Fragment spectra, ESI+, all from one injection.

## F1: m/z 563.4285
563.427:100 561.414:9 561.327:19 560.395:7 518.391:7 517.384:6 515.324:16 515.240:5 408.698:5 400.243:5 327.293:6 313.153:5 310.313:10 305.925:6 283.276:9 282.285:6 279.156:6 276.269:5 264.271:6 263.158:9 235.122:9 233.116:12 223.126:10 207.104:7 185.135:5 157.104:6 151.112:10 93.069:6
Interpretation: Precursor loses C2H6O to 517.384. Tentative composition C32H60NaO6+. This scan alone may not settle the call. tR 9.3 min.

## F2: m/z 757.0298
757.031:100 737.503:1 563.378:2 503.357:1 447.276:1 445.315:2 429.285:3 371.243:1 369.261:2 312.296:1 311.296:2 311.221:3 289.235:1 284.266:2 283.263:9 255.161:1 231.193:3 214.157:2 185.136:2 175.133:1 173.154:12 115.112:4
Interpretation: Fragments with one fitting formula: 173.154 C10H21O2+, 115.112 C7H15O+. tR 9.3 min.

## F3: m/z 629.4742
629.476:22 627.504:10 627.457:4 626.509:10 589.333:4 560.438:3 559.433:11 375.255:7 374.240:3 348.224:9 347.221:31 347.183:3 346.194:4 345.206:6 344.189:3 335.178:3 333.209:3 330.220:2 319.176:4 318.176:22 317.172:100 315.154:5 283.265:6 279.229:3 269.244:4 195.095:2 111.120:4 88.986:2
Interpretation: [M+Na]+ of C37H66O6; a weak lead is CCCCCCCCCCCCCCC(O)C1CCC(C2CCC(C(O)CCCCCCCCC3=CC(C)OC3=O)O2)O1 or something close to it. Class: Fatty Acyls. Another ion of the same compound would help confirm this. tR 9.4 min.

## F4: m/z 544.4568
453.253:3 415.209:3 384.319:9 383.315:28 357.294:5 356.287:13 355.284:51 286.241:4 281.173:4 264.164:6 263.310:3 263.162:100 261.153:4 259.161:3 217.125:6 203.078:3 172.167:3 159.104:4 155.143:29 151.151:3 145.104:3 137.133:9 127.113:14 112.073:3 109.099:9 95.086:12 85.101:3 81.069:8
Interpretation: Ion formula C31H62NO6+; adduct and structure open. Class: Glycerolipids. tR 9.5 min.

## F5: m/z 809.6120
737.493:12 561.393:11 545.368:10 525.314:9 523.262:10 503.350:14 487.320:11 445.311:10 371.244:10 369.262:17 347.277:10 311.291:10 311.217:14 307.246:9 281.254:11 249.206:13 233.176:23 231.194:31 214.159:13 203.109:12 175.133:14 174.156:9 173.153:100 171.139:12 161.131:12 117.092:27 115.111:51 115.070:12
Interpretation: Fragments with one fitting formula: 171.139 C10H19O2+, 117.092 C6H13O2+. tR 9.7 min.

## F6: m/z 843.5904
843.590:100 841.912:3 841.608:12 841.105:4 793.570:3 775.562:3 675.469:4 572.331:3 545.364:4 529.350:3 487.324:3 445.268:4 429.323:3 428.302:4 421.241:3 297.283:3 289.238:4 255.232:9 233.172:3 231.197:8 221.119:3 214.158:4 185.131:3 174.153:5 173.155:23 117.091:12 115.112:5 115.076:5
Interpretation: Fragments with one fitting formula: 173.155 C10H21O2+, 115.112 C7H15O+. tR 9.9 min.

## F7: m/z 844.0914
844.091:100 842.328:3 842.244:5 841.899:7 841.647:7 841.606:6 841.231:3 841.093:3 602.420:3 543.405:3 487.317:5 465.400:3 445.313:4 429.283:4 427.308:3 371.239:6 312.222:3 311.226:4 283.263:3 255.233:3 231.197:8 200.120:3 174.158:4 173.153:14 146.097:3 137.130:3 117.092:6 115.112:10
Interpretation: Fragments with one fitting formula: 146.097 C10H12N+, 117.092 C6H13O2+. tR 9.9 min.

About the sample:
Organism or sample type: Homo sapiens
Mass spectrometer: maXis
Sample metadata: side: Right; material: face skin swab; treatment: immunosuppressant therapy after organ transplant; extract: methanol 100%; method: reverse phase C18, ESI positive, maXis Impact HD; time: clinic visit; clinical group: transplant recipients, chronic illness
Dataset: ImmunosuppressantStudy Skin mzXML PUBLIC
